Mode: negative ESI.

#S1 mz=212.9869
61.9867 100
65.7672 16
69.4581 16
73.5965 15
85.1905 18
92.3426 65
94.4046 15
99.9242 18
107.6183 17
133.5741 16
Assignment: Reads as inorganic or metal-containing ion. A better scan would help confirm this. Retention time: 661 s. Energy setting: 60.

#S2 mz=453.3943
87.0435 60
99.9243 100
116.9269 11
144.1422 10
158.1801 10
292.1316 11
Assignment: Best ion formula, uncertain: C28H53O4-. A better scan would help confirm this. Some main peaks are unassigned, so the spectrum may be mixed. Retention time: 663 s. Energy setting: 60.

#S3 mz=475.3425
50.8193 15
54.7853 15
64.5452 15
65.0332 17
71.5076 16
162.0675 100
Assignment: Best ion formula, uncertain: C29H47O5-. A better scan would help confirm this. Retention time: 665 s. Energy setting: 60.

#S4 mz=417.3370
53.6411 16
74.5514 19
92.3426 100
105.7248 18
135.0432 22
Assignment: Best ion formula, uncertain: C27H45O3-. A better scan would help confirm this. Some main peaks are unassigned, so the spectrum may be mixed. Retention time: 668 s. Energy setting: 60.

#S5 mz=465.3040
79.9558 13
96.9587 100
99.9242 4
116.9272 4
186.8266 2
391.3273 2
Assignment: Best ion formula, uncertain: C27H45O4S-. Retention time: 668 s. Energy setting: 60.

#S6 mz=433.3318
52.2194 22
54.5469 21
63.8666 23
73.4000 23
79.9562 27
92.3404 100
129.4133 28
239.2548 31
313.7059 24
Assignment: Best ion formula, uncertain: C27H45O4-. Some main peaks are unassigned, so the spectrum may be mixed. Retention time: 670 s. Energy setting: 60.

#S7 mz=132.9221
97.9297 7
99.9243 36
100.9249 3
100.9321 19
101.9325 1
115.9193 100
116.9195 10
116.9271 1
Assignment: Reads as inorganic or metal-containing ion. Retention time: 674 s. Energy setting: 60.

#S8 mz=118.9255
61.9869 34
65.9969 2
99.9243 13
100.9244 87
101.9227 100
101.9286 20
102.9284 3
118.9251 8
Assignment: Reads as inorganic or metal-containing ion. Retention time: 674 s. Energy setting: 60.

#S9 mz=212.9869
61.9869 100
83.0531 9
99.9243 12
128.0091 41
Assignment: Reads as inorganic or metal-containing ion. Retention time: 676 s. Energy setting: 60.

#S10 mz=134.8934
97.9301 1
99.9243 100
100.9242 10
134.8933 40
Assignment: Reads as inorganic or metal-containing ion. A better scan would help confirm this. Retention time: 678 s. Energy setting: 60.

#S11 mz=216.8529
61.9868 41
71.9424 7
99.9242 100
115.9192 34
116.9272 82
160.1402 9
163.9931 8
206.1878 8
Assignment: Reads as inorganic or metal-containing ion. Retention time: 680 s. Energy setting: 60.

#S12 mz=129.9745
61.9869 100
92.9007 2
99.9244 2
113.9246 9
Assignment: Reads as inorganic or metal-containing ion. Retention time: 680 s. Energy setting: 60.

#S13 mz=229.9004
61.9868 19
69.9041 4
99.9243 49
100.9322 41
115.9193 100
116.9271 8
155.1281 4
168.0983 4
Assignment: Reads as inorganic or metal-containing ion. Retention time: 682 s. Energy setting: 60.

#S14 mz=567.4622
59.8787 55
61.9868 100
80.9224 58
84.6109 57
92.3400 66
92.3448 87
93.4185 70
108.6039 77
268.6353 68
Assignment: Best ion formula, uncertain: C34H63O6-. A better scan would help confirm this. Some main peaks are unassigned, so the spectrum may be mixed. Retention time: 683 s. Energy setting: 60.

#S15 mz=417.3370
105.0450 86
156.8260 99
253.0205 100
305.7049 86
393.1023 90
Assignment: Best ion formula, uncertain: C27H45O3-. Some main peaks are unassigned, so the spectrum may be mixed. Retention time: 685 s. Energy setting: 60.

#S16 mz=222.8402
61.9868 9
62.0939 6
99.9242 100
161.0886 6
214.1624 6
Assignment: Reads as inorganic or metal-containing ion. Retention time: 687 s. Energy setting: 60.

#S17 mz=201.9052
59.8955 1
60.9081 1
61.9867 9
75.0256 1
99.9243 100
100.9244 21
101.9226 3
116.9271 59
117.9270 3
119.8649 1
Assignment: Reads as inorganic or metal-containing ion. Retention time: 689 s. Energy setting: 60.

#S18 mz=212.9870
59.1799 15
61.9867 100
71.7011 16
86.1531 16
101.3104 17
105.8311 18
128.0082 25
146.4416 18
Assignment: Reads as inorganic or metal-containing ion. Retention time: 689 s. Energy setting: 60.

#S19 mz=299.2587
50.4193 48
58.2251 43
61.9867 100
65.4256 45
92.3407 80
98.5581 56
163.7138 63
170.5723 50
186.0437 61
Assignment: Best ion formula, uncertain: C18H35O3-. A better scan would help confirm this. Some main peaks are unassigned, so the spectrum may be mixed. Retention time: 691 s. Energy setting: 60.

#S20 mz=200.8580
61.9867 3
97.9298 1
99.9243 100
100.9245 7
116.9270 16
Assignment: Reads as inorganic or metal-containing ion. Retention time: 693 s. Energy setting: 60.

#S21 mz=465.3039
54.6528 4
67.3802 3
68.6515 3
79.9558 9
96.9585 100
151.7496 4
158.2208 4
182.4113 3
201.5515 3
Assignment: Ion formula C27H45O4S-; adduct and structure open. A better scan would help confirm this. Some main peaks are unassigned, so the spectrum may be mixed. Retention time: 693 s. Energy setting: 60.

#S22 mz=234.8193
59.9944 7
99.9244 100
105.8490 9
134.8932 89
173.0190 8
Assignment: Reads as inorganic or metal-containing ion. Retention time: 693 s. Energy setting: 60.

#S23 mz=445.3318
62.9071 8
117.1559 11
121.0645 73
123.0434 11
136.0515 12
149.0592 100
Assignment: Best ion formula, uncertain: C28H45O4-. A better scan would help confirm this. Some main peaks are unassigned, so the spectrum may be mixed. Retention time: 695 s. Energy setting: 60.

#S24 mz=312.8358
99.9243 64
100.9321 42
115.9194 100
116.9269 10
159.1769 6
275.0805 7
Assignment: Reads as inorganic or metal-containing ion. Retention time: 695 s. Energy setting: 60.

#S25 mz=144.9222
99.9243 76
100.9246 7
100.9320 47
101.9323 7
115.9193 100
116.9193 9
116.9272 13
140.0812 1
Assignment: Reads as inorganic or metal-containing ion. Retention time: 697 s. Energy setting: 60.

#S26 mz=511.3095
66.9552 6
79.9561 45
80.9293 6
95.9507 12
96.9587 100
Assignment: Ion formula C28H47O6S-; adduct and structure open. Another ion of the same compound would help confirm this. Retention time: 697 s. Energy setting: 60.

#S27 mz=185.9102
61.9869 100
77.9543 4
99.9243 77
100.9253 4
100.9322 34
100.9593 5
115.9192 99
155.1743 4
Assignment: Reads as inorganic or metal-containing ion. Retention time: 699 s. Energy setting: 60.

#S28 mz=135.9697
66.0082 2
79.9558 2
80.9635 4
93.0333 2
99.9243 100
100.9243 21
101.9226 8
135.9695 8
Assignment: Reads as inorganic or metal-containing ion. Retention time: 704 s. Energy setting: 60.

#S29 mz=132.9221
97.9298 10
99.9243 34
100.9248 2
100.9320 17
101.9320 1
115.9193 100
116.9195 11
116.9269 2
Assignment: Reads as inorganic or metal-containing ion. Retention time: 704 s. Energy setting: 60.

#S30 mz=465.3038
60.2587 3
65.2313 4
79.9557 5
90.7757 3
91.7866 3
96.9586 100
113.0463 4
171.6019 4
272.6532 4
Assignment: Ion formula C27H45O4S-; adduct and structure open. Some main peaks are unassigned, so the spectrum may be mixed. Retention time: 706 s. Energy setting: 60.

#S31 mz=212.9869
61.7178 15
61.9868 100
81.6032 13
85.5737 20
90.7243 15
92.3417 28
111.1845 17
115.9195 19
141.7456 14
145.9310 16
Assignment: Reads as inorganic or metal-containing ion. A better scan would help confirm this. Retention time: 708 s. Energy setting: 60.

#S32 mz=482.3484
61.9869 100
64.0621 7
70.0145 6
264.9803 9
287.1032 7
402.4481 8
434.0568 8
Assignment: Best ion formula, uncertain: C27H48NO6-. A better scan would help confirm this. Retention time: 708 s. Energy setting: 60.

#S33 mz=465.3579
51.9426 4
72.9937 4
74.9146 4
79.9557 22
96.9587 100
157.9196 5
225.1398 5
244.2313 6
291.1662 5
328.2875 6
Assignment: Best ion formula, uncertain: C28H49O5-. Another ion of the same compound would help confirm this. Some main peaks are unassigned, so the spectrum may be mixed. Retention time: 710 s. Energy setting: 60.

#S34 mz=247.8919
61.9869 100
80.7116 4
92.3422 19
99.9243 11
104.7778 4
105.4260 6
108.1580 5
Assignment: Reads as inorganic or metal-containing ion. A better scan would help confirm this. Retention time: 710 s. Energy setting: 60.

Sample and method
Source: Rattus norvegicus
MS platform: Thermo Q Exactive Orbitrap
Preparation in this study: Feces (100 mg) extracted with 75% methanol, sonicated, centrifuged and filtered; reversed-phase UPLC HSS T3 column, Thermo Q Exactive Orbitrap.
Material: feces
Dose: 100 mg/kg body weight
Time: 2 weeks
Health: CCl4-induced liver fibrosis
This injection: sample source: Sily
Study: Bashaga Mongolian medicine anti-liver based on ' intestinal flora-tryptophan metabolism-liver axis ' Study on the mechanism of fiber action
